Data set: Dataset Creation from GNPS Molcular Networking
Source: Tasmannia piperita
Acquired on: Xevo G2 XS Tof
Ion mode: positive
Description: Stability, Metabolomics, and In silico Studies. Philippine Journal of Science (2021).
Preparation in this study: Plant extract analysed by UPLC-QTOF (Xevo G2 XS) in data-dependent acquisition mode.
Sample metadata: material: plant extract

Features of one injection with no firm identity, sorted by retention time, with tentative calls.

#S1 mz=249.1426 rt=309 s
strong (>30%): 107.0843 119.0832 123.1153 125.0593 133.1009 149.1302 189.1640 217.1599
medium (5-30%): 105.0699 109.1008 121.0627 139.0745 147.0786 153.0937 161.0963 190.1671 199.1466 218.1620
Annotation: Small ions: 133.1009 C10H13+, 105.0699 C8H9+. No formula scored well. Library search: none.

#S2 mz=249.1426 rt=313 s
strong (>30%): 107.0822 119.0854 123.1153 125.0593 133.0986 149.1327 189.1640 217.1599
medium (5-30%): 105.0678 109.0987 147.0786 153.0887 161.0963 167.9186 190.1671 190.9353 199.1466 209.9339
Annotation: Small ions: 149.1327 C11H17+, 119.0854 C9H11+. No formula scored well. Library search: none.

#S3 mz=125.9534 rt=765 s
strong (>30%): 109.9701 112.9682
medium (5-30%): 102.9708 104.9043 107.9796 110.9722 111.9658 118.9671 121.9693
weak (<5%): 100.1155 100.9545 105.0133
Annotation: Reads as inorganic or metal-containing ion.

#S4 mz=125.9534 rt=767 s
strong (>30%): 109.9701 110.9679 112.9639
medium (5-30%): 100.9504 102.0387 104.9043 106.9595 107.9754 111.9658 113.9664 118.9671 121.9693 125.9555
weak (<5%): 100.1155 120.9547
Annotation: Reads as inorganic or metal-containing ion.

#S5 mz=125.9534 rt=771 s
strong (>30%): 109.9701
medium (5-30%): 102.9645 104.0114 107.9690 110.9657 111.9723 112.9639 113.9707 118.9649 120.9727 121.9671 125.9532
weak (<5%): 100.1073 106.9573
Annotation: Reads as inorganic or metal-containing ion. A better scan would help confirm this.

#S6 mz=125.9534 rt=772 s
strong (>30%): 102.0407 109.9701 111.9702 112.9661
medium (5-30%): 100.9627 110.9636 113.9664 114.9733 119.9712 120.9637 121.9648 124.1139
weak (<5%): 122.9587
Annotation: Reads as inorganic or metal-containing ion.

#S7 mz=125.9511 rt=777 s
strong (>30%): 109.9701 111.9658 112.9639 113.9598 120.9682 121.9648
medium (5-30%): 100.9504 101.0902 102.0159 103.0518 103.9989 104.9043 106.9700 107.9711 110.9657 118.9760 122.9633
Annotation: Reads as inorganic or metal-containing ion.

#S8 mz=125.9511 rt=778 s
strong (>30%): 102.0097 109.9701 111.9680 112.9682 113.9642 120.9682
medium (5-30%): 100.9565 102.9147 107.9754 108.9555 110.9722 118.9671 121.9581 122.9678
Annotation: Reads as inorganic or metal-containing ion.

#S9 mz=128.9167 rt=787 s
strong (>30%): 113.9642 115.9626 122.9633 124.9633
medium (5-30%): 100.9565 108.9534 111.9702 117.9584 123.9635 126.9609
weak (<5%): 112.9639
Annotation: Reads as inorganic or metal-containing ion.

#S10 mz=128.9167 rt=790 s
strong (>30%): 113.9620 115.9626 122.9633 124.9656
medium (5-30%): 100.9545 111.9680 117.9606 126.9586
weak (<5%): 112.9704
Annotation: Reads as inorganic or metal-containing ion.

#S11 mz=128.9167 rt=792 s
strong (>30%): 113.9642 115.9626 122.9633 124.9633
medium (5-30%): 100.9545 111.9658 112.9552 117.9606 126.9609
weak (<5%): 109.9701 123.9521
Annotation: Reads as inorganic or metal-containing ion.

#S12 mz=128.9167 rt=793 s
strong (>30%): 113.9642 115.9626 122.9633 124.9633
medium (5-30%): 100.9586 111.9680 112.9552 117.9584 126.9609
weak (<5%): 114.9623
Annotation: Reads as inorganic or metal-containing ion.

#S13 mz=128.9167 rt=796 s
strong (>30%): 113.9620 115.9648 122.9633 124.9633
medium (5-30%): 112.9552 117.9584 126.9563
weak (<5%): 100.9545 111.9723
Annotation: Reads as inorganic or metal-containing ion.

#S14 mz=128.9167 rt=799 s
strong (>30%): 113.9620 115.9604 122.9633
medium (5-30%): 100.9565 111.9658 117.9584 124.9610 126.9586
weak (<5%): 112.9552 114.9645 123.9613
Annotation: Reads as inorganic or metal-containing ion.

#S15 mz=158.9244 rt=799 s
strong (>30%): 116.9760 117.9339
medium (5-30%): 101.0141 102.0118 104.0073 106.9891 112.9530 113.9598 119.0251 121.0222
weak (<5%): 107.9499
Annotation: Reads as inorganic or metal-containing ion.

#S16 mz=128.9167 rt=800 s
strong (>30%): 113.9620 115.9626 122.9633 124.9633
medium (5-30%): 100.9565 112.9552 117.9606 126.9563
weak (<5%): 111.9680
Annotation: Reads as inorganic or metal-containing ion.

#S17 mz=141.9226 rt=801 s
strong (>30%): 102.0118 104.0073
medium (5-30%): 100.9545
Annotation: Reads as inorganic or metal-containing ion. A better scan would help confirm this.

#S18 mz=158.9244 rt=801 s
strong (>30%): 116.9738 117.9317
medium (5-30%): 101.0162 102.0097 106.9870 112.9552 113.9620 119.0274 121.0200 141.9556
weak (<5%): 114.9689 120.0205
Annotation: Reads as inorganic or metal-containing ion.

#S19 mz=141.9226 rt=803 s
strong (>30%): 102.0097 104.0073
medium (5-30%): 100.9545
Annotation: Reads as inorganic or metal-containing ion. A better scan would help confirm this.

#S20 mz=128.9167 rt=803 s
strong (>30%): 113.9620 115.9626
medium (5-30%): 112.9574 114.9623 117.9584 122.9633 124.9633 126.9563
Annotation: Reads as inorganic or metal-containing ion.

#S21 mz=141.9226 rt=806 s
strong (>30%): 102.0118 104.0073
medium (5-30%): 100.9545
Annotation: Reads as inorganic or metal-containing ion. A better scan would help confirm this.

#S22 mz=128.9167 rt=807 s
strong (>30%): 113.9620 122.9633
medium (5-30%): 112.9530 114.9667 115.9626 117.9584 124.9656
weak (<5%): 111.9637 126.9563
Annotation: Reads as inorganic or metal-containing ion.

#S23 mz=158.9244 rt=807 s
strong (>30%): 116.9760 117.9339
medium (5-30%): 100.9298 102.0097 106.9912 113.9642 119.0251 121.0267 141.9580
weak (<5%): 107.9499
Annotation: Reads as inorganic or metal-containing ion.

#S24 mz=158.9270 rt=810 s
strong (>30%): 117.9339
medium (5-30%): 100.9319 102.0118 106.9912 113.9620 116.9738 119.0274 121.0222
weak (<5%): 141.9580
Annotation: Reads as inorganic or metal-containing ion.

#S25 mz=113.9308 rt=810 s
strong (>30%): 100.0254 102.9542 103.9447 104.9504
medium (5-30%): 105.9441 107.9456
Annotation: Reads as inorganic or metal-containing ion. A better scan would help confirm this.
